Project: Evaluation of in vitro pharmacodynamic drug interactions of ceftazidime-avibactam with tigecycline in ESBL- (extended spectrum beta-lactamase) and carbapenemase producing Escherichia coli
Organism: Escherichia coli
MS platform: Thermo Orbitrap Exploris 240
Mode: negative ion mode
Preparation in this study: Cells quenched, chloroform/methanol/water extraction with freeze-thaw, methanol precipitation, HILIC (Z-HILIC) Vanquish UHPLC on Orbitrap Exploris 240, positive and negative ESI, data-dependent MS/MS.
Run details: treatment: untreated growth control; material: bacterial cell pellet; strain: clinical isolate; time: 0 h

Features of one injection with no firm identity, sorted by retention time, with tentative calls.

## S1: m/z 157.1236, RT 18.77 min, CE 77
strong (>30%): 157.123 [C9H17O2- precursor] 59.014 [C2H3O2- loss of C7H14]
medium (5-30%): 76.065 57.948
Annotation: Ion C9H17O2-, likely [M-H]- of C9H18O2; structure open. The spectrum may be mixed.
Candidates for C9H18O2 [M-H]-, with the chance of each: Heptyl acetate, CCCCCCCOC(C)=O: 0.26; none of these: 0.74

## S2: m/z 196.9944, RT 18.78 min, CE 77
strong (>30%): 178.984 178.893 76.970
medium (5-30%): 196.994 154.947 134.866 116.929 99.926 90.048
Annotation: Likely inorganic or metal-containing ion. The spectrum may be mixed.

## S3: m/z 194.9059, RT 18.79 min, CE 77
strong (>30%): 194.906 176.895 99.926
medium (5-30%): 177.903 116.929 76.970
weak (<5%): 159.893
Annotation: Likely inorganic or metal-containing ion.

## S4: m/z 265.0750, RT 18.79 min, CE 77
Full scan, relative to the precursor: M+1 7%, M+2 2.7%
strong (>30%): 96.960 [HO4S-] 59.014 [C2H3O2-]
medium (5-30%): 169.091
Annotation: Best ion formula, uncertain: C10H17O6S-.

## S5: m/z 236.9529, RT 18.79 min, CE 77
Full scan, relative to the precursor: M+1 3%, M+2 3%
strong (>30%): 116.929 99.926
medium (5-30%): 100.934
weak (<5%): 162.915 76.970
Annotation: Likely metal adduct ion.

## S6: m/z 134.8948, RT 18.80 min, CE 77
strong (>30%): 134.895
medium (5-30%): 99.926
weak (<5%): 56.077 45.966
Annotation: Likely inorganic or metal-containing ion. A better scan would help confirm this.

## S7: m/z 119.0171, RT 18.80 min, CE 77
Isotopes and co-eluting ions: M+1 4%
strong (>30%): 119.017 [C4H7O2S- precursor] 76.970 [CHO2S- loss of C3H6]
medium (5-30%): 101.007 [C4H5OS- loss of H2O] 60.975 [CHOS- loss of C3H6O] 59.967
weak (<5%): 117.001 94.981
Annotation: Best ion formula, uncertain: C4H7O2S-. Likely class: Sulfonyls.

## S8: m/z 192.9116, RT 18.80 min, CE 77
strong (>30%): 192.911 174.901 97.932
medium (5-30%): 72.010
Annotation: Likely inorganic or metal-containing ion. A better scan would help confirm this.

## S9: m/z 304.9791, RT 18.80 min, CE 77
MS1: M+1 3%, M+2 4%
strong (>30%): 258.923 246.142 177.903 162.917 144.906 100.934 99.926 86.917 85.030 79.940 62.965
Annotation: Likely inorganic or metal-containing ion.

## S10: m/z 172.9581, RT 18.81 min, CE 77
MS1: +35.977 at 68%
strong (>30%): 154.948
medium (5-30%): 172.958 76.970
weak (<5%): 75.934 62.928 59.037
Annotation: Likely inorganic or metal-containing ion.

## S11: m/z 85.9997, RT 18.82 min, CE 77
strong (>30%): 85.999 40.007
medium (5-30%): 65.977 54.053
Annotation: Ion formula CN3O2-; adduct and structure open. A better scan would help confirm this.

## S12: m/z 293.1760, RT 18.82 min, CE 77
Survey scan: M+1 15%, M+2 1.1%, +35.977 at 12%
strong (>30%): 236.106 [C13H16O4-•] 221.155 [C14H21O2- loss of C3H4O2] 220.147 [C14H20O2-•]
medium (5-30%): 293.179 [C17H25O4- precursor] 192.116 96.961 71.014 [C3H3O2-]
weak (<5%): 287.842 236.075 193.159 [C13H21O-] 148.054
Annotation: [M-H]- of C17H26O4; probably CC(C)(C)C1=CC(O)(CCC(=O)O)C=C(C(C)(C)C)C1=O or a near isomer. Likely class: Prenol lipids.
Candidates for C17H26O4 [M-H]-, with the chance of each: CC(C)(C)C1=CC(O)(CCC(=O)O)C=C(C(C)(C)C)C1=O: 0.44; none of these: 0.56

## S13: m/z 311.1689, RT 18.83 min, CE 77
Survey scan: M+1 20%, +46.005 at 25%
strong (>30%): 311.169 [C17H27O3S- precursor] 183.013 [C8H7O3S-]
medium (5-30%): 192.850 150.016 119.051 [C8H7O-] 92.001 82.914 79.957
Annotation: [M-H]- of C17H28O3S; probably C11-LAS, CCCCCCC(CCCC)c1ccc(S(=O)(=O)O)cc1 or a near isomer. Likely class: Benzene and substituted derivatives.
Candidates for C17H28O3S [M-H]-, with the chance of each: 4-undecan-3-ylbenzenesulfonic acid, CCCCCCCCC(CC)c1ccc(S(=O)(=O)O)cc1: 0.10; C11-LAS, CCCCCCC(CCCC)c1ccc(S(=O)(=O)O)cc1: 0.07; 4-undecan-6-ylbenzenesulfonic acid, CCCCCC(CCCCC)c1ccc(S(=O)(=O)O)cc1: 0.05; 4-undecan-2-ylbenzenesulfonic acid, CCCCCCCCCC(C)c1ccc(S(=O)(=O)O)cc1: 0.04; none of these: 0.74

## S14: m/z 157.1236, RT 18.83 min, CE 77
strong (>30%): 157.124 [C9H17O2- precursor] 59.014 [C2H3O2- loss of C7H14]
medium (5-30%): 65.015
Annotation: Ion C9H17O2-, likely [M-H]- of C9H18O2; structure open. A better scan would help confirm this. The spectrum may be mixed.
Candidates for C9H18O2 [M-H]-, with the chance of each: Heptyl acetate, CCCCCCCOC(C)=O: 0.26; none of these: 0.74

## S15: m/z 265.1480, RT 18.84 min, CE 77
strong (>30%): 265.148 [C12H25O4S- precursor] 96.960 [HO4S-] 59.014 [C2H3O2-]
medium (5-30%): 228.196 134.831 74.936 55.967
Annotation: Ion C12H25O4S-, likely [M-H]- of C12H26O4S; structure open. The spectrum may be mixed.
Candidates for C12H26O4S [M-H]-, with the chance of each: Dodecyl sulfate, CCCCCCCCCCCCOS(=O)(=O)O: 0.30; none of these: 0.70

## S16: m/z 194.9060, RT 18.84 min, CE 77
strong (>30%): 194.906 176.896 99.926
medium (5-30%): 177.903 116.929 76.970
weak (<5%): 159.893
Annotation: Likely inorganic or metal-containing ion.

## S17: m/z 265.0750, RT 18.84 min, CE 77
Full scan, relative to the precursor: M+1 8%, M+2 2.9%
strong (>30%): 96.960 [HO4S-] 59.014 [C2H3O2-]
medium (5-30%): 79.957
Annotation: Best ion formula, uncertain: C10H17O6S-. A better scan would help confirm this.

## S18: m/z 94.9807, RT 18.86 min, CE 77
strong (>30%): 94.981 [CH3O3S- precursor] 76.970 [CHO2S- loss of H2O]
medium (5-30%): 59.967
weak (<5%): 41.912
Annotation: Best ion formula, uncertain: CH3O3S-.
Candidates for CH4O3S [M-H]-, with the chance of each: Methanesulfonic acid, CS(=O)(=O)O: 0.10; none of these: 0.90

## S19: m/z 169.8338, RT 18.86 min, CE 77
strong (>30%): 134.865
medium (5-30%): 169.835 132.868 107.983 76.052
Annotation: Likely inorganic or metal-containing ion. A better scan would help confirm this.

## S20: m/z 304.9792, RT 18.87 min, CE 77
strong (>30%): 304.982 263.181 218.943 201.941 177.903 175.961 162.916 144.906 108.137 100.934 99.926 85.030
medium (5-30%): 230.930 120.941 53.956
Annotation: Likely inorganic or metal-containing ion.

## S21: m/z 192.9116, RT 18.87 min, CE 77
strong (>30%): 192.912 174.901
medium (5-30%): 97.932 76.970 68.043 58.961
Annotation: Likely inorganic or metal-containing ion. A better scan would help confirm this.

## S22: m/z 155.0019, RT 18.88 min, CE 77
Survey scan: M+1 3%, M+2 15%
strong (>30%): 76.970 [CHO2S- loss of C2H6O3] 61.043 59.014 [C2H3O2- loss of CH4O3S]
Annotation: Best ion formula, uncertain: C3H7O5S-.
